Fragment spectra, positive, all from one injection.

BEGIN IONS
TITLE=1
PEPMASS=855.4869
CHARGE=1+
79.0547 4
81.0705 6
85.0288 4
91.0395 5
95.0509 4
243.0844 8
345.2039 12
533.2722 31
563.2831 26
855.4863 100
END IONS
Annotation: Low-mass fragments fit 91.0395 C3H7O3+, 85.0288 C4H5O2+, 81.0705 C6H9+, 79.0547 C6H7+. Retention 10.3 min.

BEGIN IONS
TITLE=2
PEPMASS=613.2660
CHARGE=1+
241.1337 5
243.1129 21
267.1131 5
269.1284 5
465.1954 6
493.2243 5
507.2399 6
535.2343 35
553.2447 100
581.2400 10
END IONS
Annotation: C34H37N4O7+; most likely C34H36N4O7 as [M+H]+. No structure assigned. Likely class: Tetrapyrroles and derivatives. Retention 10.3 min.
Assigned peaks: 241.1337 C15H17N2O+; 243.1129 C14H15N2O2+; 267.1131 C16H15N2O2+; 269.1284 C16H17N2O2+; 535.2343 C32H31N4O4+ loss of C2H6O3; 553.2447 C32H33N4O5+ loss of C2H4O2; 581.2400 C33H33N4O6+ loss of CH4O

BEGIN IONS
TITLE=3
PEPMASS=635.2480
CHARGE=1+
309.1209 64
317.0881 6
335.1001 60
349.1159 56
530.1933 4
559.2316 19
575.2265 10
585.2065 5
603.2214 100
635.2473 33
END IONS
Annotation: C34H36N4NaO7+; most likely C34H36N4O7 as [M+Na]+. No structure assigned. Likely class: Tetrapyrroles and derivatives. Another ion of the same compound would help confirm this. Retention 10.3 min.
Assigned peaks: 309.1209 C13H17N4O5+; 335.1001 C14H15N4O6+; 349.1159 C15H17N4O6+; 530.1933 C29H28N3O7+; 635.2473 C34H36N4NaO7+ (precursor)

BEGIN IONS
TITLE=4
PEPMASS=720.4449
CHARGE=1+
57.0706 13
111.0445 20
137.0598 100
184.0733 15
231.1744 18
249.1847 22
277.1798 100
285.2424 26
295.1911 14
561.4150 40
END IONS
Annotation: Low-mass fragments fit 111.0445 C6H7O2+. Retention 10.3 min.

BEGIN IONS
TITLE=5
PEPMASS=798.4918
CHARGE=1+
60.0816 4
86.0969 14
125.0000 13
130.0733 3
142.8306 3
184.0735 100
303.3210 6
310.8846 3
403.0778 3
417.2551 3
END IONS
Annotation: Ion formula probably C42H73NO11P+. Retention 10.4 min.
Assigned peaks: 60.0816 C3H10N+; 86.0969 C5H12N+; 125.0000 C2H6O4P+; 184.0735 C5H15NO4P+

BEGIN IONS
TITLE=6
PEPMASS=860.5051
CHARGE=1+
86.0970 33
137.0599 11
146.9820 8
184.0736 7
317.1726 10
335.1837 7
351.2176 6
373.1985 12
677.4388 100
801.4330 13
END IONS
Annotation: Mass differences fit C3H9N to 801.4330. Low-mass fragments fit 86.0970 C5H12N+. Retention 10.4 min.

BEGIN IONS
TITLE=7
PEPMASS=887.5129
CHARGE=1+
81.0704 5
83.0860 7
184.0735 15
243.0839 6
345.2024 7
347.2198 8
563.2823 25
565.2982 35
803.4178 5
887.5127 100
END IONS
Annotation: Low-mass fragments fit 83.0860 C6H11+, 81.0704 C6H9+. Retention 10.5 min.

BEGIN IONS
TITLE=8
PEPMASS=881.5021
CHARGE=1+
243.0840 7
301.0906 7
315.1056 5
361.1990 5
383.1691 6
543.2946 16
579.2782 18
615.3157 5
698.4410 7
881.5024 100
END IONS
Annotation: Unknown. Retention 10.6 min.

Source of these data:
Source: Alaria esculenta
Mass spectrometer: Q Exactive HF
Preparation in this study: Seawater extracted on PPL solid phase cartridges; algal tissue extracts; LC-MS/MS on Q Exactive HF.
Material: algal tissue extract
Setting: kelp forest site 2
Title: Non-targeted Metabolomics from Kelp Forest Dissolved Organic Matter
